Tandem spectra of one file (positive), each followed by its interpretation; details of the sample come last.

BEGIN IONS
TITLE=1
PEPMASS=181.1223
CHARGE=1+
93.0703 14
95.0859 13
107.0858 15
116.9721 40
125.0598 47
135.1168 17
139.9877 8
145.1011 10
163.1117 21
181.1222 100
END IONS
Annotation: Low-mass fragments fit 163.1117 C11H15O+, 135.1168 C10H15+, 125.0598 C7H9O2+. Eluted at 5.1 min.

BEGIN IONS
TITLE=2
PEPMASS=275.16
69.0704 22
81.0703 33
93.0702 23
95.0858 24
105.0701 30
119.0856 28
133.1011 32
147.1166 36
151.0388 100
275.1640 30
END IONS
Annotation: Low-mass fragments fit 147.1166 C11H15+, 133.1011 C10H13+, 81.0703 C6H9+. Eluted at 5.2 min.

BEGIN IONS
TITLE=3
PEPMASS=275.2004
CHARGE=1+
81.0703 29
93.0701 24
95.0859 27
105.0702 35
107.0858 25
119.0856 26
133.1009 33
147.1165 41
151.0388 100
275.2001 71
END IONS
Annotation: Low-mass fragments fit 147.1165 C11H15+, 133.1009 C10H13+, 105.0702 C8H9+. Eluted at 5.2 min.

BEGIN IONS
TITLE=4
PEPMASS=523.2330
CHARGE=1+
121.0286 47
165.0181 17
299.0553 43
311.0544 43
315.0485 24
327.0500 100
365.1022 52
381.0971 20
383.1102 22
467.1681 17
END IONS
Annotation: Low-mass fragments fit 165.0181 C8H5O4+. Eluted at 5.2 min.

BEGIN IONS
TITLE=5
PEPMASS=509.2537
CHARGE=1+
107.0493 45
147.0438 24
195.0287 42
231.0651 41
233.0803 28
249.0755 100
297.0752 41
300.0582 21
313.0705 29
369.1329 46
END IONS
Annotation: Low-mass fragments fit 107.0493 C7H7O+. Eluted at 5.2 min.

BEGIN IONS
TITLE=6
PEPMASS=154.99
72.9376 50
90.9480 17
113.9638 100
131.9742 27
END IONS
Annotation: Likely inorganic or metal-containing ion. (p = 0.80). Eluted at 5.2 min.

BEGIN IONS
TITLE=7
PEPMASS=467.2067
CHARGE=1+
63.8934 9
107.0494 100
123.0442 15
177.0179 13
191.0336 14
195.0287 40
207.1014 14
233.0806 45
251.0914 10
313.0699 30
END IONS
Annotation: Low-mass fragments fit 123.0442 C7H7O2+, 107.0494 C7H7O+. Eluted at 5.2 min.

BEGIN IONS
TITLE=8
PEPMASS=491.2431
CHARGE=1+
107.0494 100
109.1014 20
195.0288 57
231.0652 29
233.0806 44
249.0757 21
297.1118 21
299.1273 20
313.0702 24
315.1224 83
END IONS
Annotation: Low-mass fragments fit 109.1014 C8H13+, 107.0494 C7H7O+. Eluted at 5.2 min.

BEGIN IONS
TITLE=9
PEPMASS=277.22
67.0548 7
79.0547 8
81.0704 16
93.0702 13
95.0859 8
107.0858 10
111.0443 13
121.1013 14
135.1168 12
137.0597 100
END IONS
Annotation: Low-mass fragments fit 67.0548 C5H7+. Eluted at 5.2 min.

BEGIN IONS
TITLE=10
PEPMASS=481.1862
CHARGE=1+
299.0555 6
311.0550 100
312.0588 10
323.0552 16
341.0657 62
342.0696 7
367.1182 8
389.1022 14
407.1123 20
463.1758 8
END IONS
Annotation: Unknown. Eluted at 5.2 min.

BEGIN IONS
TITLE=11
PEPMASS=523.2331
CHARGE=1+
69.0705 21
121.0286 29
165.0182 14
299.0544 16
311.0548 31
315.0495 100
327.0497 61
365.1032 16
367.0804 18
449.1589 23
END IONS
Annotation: Low-mass fragments fit 69.0705 C5H9+. Eluted at 5.2 min.

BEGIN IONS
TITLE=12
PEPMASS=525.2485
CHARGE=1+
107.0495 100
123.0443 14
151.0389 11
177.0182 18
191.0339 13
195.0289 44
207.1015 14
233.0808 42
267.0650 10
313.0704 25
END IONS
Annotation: Low-mass fragments fit 123.0443 C7H7O2+, 107.0495 C7H7O+. Eluted at 5.2 min.

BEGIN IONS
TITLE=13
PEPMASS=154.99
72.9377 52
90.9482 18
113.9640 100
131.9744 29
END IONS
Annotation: Likely inorganic or metal-containing ion. (p = 0.80). Eluted at 5.2 min.

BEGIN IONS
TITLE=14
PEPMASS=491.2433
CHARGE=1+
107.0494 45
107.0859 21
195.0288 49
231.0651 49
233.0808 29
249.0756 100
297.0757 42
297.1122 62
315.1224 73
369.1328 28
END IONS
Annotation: Low-mass fragments fit 107.0859 C8H11+, 107.0494 C7H7O+. Eluted at 5.2 min.

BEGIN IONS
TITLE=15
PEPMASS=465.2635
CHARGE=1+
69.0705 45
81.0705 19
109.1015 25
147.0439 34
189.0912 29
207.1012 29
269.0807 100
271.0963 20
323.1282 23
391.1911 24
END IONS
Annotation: Low-mass fragments fit 109.1015 C8H13+, 81.0705 C6H9+, 69.0705 C5H9+. Eluted at 5.3 min.

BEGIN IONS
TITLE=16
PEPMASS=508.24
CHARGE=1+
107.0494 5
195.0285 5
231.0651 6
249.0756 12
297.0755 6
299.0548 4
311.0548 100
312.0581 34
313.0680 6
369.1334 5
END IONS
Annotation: C30H35O7+; most likely C30H34O7 as [M+H]+. No structure assigned. The selected precursor is its M+1 isotope peak. (p = 0.76). Eluted at 5.3 min.

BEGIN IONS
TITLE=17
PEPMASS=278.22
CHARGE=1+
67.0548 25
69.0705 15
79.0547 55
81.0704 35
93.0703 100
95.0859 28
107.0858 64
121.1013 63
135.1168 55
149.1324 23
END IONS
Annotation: Ion formula probably C18H29O2+. The selected precursor is its M+1 isotope peak. (p = 0.87). Eluted at 5.3 min.

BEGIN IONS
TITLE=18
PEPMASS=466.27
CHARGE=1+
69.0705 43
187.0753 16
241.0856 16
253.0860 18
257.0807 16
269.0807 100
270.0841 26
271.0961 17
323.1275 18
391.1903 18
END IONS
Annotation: Low-mass fragments fit 69.0705 C5H9+. Eluted at 5.3 min.

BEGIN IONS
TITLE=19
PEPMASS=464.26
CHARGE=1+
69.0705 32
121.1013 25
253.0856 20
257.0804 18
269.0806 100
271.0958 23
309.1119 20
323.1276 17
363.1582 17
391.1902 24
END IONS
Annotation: Low-mass fragments fit 69.0705 C5H9+. Eluted at 5.3 min.

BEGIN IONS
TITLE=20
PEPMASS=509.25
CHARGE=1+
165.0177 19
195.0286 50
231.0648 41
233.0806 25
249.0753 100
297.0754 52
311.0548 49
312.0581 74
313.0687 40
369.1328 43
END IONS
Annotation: Unassigned. Eluted at 5.3 min.

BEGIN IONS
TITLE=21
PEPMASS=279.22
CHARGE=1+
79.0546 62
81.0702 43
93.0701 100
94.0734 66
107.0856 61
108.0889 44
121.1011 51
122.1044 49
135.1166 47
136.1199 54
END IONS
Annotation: Low-mass fragments fit 79.0546 C6H7+. Eluted at 5.3 min.

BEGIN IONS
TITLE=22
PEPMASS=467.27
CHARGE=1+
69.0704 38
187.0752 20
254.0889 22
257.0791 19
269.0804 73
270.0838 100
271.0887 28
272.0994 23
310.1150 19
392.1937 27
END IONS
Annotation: Ion formula probably C29H37O5+. The selected precursor is its M+2 isotope peak. Eluted at 5.3 min.

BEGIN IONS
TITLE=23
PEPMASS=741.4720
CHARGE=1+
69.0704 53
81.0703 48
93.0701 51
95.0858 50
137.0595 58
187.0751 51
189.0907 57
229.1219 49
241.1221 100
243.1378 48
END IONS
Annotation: Low-mass fragments fit 95.0858 C7H11+, 93.0701 C7H9+, 69.0704 C5H9+. Eluted at 5.3 min.

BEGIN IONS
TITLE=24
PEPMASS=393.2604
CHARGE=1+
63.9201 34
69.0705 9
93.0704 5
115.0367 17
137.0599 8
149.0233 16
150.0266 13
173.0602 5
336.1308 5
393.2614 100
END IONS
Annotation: Low-mass fragments fit 137.0599 C8H9O2+, 93.0704 C7H9+, 69.0705 C5H9+. Eluted at 5.3 min.

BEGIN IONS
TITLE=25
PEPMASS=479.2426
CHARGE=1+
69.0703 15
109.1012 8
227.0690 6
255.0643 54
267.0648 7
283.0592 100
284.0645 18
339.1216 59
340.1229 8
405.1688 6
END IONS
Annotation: Low-mass fragments fit 109.1012 C8H13+, 69.0703 C5H9+. Eluted at 5.3 min.

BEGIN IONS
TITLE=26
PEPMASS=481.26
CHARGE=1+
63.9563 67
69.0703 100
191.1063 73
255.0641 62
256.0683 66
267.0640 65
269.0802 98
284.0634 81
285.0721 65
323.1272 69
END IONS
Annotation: Low-mass fragments fit 69.0703 C5H9+. Eluted at 5.3 min.

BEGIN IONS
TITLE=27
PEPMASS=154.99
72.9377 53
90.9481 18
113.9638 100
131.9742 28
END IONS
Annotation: Likely inorganic or metal-containing ion. (p = 0.80). Eluted at 5.3 min.

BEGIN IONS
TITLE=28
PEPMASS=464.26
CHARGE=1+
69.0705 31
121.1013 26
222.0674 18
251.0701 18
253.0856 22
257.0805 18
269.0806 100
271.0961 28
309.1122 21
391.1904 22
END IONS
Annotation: Low-mass fragments fit 69.0705 C5H9+. Eluted at 5.3 min.

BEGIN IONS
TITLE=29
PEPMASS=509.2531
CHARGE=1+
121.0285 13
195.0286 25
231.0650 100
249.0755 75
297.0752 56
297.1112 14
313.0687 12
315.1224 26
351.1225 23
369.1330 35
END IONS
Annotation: No annotation. Eluted at 5.3 min.

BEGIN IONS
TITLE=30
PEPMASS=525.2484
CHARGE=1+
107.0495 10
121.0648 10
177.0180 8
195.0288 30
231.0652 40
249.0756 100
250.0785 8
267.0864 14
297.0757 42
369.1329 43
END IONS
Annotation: Low-mass fragments fit 121.0648 C8H9O+, 107.0495 C7H7O+. Eluted at 5.4 min.

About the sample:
Species: Euphorbiaceae
MS platform: Q-Exactive Plus
Study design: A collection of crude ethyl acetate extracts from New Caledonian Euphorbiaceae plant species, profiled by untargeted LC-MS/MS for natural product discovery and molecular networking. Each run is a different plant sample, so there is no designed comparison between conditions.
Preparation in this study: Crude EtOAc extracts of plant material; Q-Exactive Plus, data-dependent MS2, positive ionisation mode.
Method: Q-Exactive Plus, ddMS2, positive mode
Material: plant crude extract
Extract: ethyl acetate
Setting: New Caledonia
Project: New Caledonian Euphorbiaceae part1
